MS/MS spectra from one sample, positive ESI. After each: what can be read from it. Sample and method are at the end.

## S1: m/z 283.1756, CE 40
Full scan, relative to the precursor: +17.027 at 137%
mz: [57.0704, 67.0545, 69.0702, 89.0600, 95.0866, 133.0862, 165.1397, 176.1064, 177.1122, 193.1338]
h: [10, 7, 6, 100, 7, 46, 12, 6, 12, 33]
assignment: ["C4H9+", "C5H7+", "C5H9+", "C4H9O2+", "C7H11+", "C6H13O3+", null, null, "C8H17O4+", null]
Call: [M+H]+ of C12H26O7; probably Hexaethylene glycol, OCCOCCOCCOCCOCCOCCO or a near isomer. Likely class: Organooxygen compounds. Confidence 0.87. Elutes at 25.1 min.
Ranked candidates for C12H26O7 [M+H]+: Hexaethylene glycol, OCCOCCOCCOCCOCCOCCO (44%) | something else (56%)

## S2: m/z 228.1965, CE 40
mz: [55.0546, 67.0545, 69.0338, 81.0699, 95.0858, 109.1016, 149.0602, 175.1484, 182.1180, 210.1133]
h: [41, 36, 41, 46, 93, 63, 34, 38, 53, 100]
assignment: ["C4H7+", "C5H7+", "C4H5O+", "C6H9+", "C7H11+", "C8H13+", null, "C13H19+", null, null]
Call: Composition C13H26NO2+; not identified further. Confidence 1.00. The spectrum may be mixed. Elutes at 24.9 min.
Ranked candidates for C13H25NO2 [M+H]+: 13-aminotridec-8-enoic acid, NCCCCC=CCCCCCCC(=O)O (12%) | something else (88%)

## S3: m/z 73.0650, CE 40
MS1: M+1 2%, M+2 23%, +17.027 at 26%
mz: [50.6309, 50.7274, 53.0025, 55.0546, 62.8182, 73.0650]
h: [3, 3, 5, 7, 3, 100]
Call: C4H9O+; most likely C4H8O as [M+H]+. No structure assigned. Elutes at 24.9 min.

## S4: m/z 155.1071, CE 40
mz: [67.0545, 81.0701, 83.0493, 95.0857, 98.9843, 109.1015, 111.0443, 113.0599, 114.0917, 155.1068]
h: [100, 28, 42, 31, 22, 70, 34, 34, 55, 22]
assignment: ["C5H7+", "C6H9+", "C5H7O+", "C7H11+", null, "C8H13+", "C6H7O2+", "C6H9O2+", null, "C9H15O2+ precursor"]
Call: C9H15O2+; most likely C9H14O2 as [M+H]+. No structure assigned. Confidence 0.90. The spectrum may be mixed. Elutes at 25.0 min.

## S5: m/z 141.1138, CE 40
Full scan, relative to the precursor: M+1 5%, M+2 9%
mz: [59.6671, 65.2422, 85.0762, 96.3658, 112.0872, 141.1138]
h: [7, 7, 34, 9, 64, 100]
assignment: [null, null, "C4H9N2+", null, "C5H10N3+", "C6H13N4+ precursor"]
Call: [M+H]+ of C6H12N4; probably Methenamine, C1N2CN3CN1CN(C2)C3 or a near isomer. Confidence 0.75. Elutes at 25.1 min.
Ranked candidates for C6H12N4 [M+H]+: Methenamine, C1N2CN3CN1CN(C2)C3 (38%) | 1,3,5-triazatricyclo[3.3.1.03,7]nonan-7-amine, NC12CN3CN(CN1C3)C2 (3%) | something else (59%)

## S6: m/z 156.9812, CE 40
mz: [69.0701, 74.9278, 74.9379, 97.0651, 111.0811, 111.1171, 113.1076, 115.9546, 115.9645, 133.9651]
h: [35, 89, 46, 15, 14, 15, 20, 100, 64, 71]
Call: No confident formula. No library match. The spectrum may be mixed. Elutes at 24.8 min.

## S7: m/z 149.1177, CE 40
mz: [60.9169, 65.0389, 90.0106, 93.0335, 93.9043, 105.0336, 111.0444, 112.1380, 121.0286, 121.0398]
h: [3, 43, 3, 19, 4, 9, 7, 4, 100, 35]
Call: Best ion formula, uncertain: C7H17O3+. The spectrum may be mixed. Elutes at 25.0 min.

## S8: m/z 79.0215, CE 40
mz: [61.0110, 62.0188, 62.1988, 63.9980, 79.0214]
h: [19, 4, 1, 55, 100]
assignment: ["C2H5S+", null, null, null, "C2H7OS+ precursor"]
Call: [M+H]+ of C2H6OS; probably Dimethyl sulfoxide, C[S+](C)[O-] or a near isomer. Confidence 0.87. Elutes at 24.8 min.
Ranked candidates for C2H6OS [M+H]+: Dimethyl sulfoxide, C[S+](C)[O-] (45%) | something else (55%)

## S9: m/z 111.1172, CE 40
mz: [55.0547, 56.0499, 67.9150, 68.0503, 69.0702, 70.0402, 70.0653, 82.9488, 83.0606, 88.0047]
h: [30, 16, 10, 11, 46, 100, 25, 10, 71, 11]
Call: Mass differences fit C3H6 to 69.0702. Low-mass fragments fit 69.0702 C5H9+, 55.0547 C4H7+. No confident formula. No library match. The spectrum may be mixed. Elutes at 24.9 min.

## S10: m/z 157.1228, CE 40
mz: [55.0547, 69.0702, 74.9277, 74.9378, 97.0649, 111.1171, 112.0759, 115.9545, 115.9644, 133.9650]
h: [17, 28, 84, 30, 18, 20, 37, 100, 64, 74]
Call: Composition C9H17O2+; not identified further. Possibly formed in the source. Some main peaks are unassigned, so the spectrum may be mixed. The spectrum may be mixed. Elutes at 25.0 min.

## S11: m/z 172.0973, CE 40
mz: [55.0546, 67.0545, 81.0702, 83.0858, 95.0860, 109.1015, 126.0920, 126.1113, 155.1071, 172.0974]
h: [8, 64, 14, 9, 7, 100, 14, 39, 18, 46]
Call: Composition C8H14NO3+; not identified further. The spectrum may be mixed. Elutes at 24.8 min.

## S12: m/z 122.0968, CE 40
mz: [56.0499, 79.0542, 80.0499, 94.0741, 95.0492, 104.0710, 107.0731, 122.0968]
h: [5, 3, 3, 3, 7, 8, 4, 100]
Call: Composition C8H12N+; not identified further. The spectrum may be mixed. Elutes at 25.0 min.

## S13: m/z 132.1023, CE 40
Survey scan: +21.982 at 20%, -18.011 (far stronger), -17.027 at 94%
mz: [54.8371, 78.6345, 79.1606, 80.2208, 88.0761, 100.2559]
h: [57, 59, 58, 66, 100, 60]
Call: Composition C6H14NO2+; not identified further. This scan alone may not settle the call. Some main peaks are unassigned, so the spectrum may be mixed. Elutes at 24.9 min.

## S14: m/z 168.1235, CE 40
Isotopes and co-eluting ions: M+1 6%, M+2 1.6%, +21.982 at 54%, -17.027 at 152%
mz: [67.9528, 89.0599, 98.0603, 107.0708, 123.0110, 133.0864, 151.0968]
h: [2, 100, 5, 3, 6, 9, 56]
assignment: [null, "C4H9O2+", null, null, null, "C6H13O3+", "C6H15O4+"]
Call: Tentatively Triethylene glycol, OCCOCCOCCO or a related isomer (C6H14O4, [M+NH4]+). Likely class: Organooxygen compounds. Confidence 0.52. Elutes at 24.9 min.
Ranked candidates for C6H14O4 [M+NH4]+: Triethylene glycol, OCCOCCOCCO (49%) | something else (51%)

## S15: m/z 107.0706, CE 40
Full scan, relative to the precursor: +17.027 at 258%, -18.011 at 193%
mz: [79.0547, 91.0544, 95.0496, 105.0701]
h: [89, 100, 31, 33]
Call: Best ion formula, uncertain: C4H11O3+. This scan alone may not settle the call. Elutes at 25.0 min.

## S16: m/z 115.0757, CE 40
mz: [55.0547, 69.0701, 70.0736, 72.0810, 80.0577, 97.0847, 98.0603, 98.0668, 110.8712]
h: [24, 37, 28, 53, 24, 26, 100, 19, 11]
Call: C6H11O2+; most likely C6H10O2 as [M+H]+. No structure assigned. The spectrum may be mixed. Elutes at 25.0 min.

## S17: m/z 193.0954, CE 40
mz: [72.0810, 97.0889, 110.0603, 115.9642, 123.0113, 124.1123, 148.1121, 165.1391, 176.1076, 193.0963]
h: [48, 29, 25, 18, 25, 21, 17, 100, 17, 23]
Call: Composition C8H14N2NaO2+; not identified further. This ion alone may not settle the call. The spectrum may be mixed. Elutes at 24.9 min.

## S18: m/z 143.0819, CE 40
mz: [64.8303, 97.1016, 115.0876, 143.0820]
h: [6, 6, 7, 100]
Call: Composition C6H11N2O2+; not identified further. The spectrum may be mixed. Elutes at 24.9 min.

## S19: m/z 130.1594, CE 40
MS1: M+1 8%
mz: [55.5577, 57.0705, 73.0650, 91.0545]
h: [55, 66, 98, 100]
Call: Best ion formula, uncertain: C8H20N+. Some main peaks are unassigned, so the spectrum may be mixed. Elutes at 24.9 min.

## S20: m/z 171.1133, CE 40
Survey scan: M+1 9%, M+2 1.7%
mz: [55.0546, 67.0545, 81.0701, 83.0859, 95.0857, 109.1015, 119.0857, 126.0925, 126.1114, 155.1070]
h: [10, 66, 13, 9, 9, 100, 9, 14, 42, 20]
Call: Composition C8H15N2O2+; not identified further. Elutes at 25.0 min.

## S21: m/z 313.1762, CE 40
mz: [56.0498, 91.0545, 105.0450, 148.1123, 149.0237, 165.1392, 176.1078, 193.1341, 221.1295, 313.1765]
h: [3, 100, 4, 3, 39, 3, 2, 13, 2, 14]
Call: Tentative formulas, best first: C15H25N2O5+ 0.96. Top candidate: [M+H]+ of C15H24N2O5. If C15H25N2O5+: fragment formulas: 193.1341 C11H17N2O+, 149.0237 C8H5O3+, 105.0450 C6H5N2+, 91.0545 C7H7+. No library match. The spectrum may be mixed. Elutes at 24.9 min.

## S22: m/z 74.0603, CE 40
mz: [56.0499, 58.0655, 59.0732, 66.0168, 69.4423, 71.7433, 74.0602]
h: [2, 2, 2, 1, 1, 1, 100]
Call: C3H8NO+; most likely C3H7NO as [M+H]+. No structure assigned. The spectrum may be mixed. Elutes at 24.9 min.

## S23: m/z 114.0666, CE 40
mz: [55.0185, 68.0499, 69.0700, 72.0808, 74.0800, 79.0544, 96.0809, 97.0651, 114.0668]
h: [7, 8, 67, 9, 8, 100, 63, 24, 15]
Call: Best ion formula, uncertain: C4H8N3O+. This spectrum alone may not be enough to confirm it. The spectrum may be mixed. Elutes at 25.1 min.

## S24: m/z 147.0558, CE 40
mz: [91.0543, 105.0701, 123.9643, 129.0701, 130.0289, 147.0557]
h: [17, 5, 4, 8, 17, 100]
assignment: ["C7H7+", null, null, null, null, "C8H7N2O+ precursor"]
Call: C8H7N2O+; most likely C8H6N2O as [M+H]+. No structure assigned. Confidence 0.85. The spectrum may be mixed. Elutes at 24.9 min.
Ranked candidates for C8H6N2O [M+H]+: 3-aminoisoindol-1-one, NC1=NC(=O)c2ccccc21 (15%) | 2-benzofuran-1,3-diimine, N=C1OC(=N)c2ccccc21 (8%) | 2H-phthalazin-1-one, O=c1[nH]ncc2ccccc12 (5%) | 4-quinazolinol, Oc1ncnc2ccccc12 (5%) | something else (67%)

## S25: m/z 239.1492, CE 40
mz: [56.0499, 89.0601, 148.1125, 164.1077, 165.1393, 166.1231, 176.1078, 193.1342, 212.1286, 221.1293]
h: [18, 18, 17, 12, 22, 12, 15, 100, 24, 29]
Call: Low-mass fragments fit 166.1231 C10H16NO+, 165.1393 C10H17N2+, 164.1077 C10H14NO+, 89.0601 C4H9O2+, 56.0499 C3H6N+. Possible markers: 89.0601 (polyethylene glycol unit). No confident formula. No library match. The spectrum may be mixed. Elutes at 25.1 min.

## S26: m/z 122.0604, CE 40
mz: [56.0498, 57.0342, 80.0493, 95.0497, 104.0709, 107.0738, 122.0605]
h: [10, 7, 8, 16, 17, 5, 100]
assignment: ["C3H6N+", "C3H5O+", "C5H6N+", "C6H7O+", null, null, "C7H8NO+ precursor"]
Call: C7H8NO+; most likely C7H7NO as [M+H]+. No structure assigned. Confidence 0.87. The spectrum may be mixed. Elutes at 24.9 min.
Ranked candidates: Benzamide, NC(=O)c1ccccc1 as [M+H]+ (19%) | 4-[amino(hydroxy)methyl]phenol, NC(O)c1ccc(O)cc1 as [M+H-H2O]+ (6%) | something else (75%)

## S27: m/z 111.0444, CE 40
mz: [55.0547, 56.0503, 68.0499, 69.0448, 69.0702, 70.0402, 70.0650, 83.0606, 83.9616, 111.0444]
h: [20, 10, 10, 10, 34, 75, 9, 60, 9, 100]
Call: Low-mass fragments fit 70.0402 C2H4N3+, 69.0448 C3H5N2+, 55.0547 C4H7+. No confident formula. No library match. The spectrum may be mixed. Elutes at 24.9 min.

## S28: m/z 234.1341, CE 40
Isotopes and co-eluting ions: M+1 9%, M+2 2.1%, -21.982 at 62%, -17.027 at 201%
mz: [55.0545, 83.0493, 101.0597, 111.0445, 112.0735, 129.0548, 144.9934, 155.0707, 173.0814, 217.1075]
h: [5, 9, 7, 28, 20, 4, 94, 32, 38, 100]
assignment: ["C4H7+", "C5H7O+", "C5H9O2+", "C6H7O2+", null, "C6H9O3+", null, "C8H11O3+", "C8H13O4+", "C10H17O5+"]
Call: [M+NH4]+ of C10H16O5; probably Lactone G (AA-DEG), O=C1CCCCC(=O)OCCOCCO1 or a near isomer. Confidence 0.76. Elutes at 25.1 min.
Ranked candidates for C10H16O5 [M+NH4]+: Lactone G (AA-DEG), O=C1CCCCC(=O)OCCOCCO1 (39%) | 9,10-dimethyl-1,4,7-trioxacycloundecane-8,11-dione, CC1C(=O)OCCOCCOC(=O)C1C (3%) | something else (58%)

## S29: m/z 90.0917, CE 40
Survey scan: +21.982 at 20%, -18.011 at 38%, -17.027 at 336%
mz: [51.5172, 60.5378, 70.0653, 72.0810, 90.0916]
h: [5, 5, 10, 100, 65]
assignment: [null, null, null, "C4H10N+", "C4H12NO+ precursor"]
Call: Tentatively Dimethylethanolamine, CN(C)CCO or a related isomer (C4H11NO, [M+H]+). Likely class: Organonitrogen compounds. Confidence 0.52. Elutes at 24.9 min.
Ranked candidates for C4H11NO [M+H]+: Dimethylethanolamine, CN(C)CCO (45%) | something else (55%)

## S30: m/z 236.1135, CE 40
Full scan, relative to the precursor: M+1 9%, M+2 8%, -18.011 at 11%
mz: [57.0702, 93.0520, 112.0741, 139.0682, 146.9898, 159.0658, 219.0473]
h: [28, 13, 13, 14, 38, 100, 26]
assignment: ["C4H9+", null, null, null, null, "C7H11O4+", null]
Call: Tentatively triacetin, CC(=O)OCC(COC(C)=O)OC(C)=O or a related isomer (C9H14O6, [M+NH4]+). Confidence 0.66. Elutes at 24.9 min.
Ranked candidates for C9H14O6 [M+NH4]+: triacetin, CC(=O)OCC(COC(C)=O)OC(C)=O (34%) | 1,1-diacetyloxypropan-2-yl acetate, CC(=O)OC(C)C(OC(C)=O)OC(C)=O (11%) | something else (55%)

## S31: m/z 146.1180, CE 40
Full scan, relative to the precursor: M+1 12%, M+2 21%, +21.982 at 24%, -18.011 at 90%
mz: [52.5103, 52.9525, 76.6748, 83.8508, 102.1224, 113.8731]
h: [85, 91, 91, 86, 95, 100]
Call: Composition C7H16NO2+; not identified further. Some main peaks are unassigned, so the spectrum may be mixed. Elutes at 25.0 min.

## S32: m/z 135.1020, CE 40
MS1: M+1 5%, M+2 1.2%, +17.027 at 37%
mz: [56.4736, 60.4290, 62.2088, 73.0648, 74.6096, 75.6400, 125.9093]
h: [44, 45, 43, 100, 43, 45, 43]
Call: Composition C6H15O3+; not identified further. This scan alone may not settle the call. Some main peaks are unassigned, so the spectrum may be mixed. Elutes at 24.9 min.

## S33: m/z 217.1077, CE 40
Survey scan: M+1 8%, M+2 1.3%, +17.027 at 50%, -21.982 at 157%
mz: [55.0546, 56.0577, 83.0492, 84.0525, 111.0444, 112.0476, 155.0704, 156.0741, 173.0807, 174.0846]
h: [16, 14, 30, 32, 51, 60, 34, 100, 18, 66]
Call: Best ion formula, uncertain: C10H17O5+. This ion alone may not settle the call. Some main peaks are unassigned, so the spectrum may be mixed. Elutes at 24.9 min.

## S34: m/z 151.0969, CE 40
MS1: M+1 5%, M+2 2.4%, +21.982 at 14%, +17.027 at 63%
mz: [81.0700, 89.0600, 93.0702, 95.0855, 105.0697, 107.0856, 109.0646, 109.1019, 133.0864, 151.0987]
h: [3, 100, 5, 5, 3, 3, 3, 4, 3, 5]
assignment: [null, "C4H9O2+", null, null, null, null, null, null, null, "C6H15O4+ precursor"]
Call: Tentatively Triethylene glycol, OCCOCCOCCO or a related isomer (C6H14O4, [M+H]+). Likely class: Organooxygen compounds. Confidence 0.51. Elutes at 25.1 min.
Ranked candidates for C6H14O4 [M+H]+: Triethylene glycol, OCCOCCOCCO (46%) | something else (54%)

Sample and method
Acquired on: Thermo Q Exactive HF-X Orbitrap
Method: positive ion data-dependent MS/MS
Run type: pooled QC
Sample: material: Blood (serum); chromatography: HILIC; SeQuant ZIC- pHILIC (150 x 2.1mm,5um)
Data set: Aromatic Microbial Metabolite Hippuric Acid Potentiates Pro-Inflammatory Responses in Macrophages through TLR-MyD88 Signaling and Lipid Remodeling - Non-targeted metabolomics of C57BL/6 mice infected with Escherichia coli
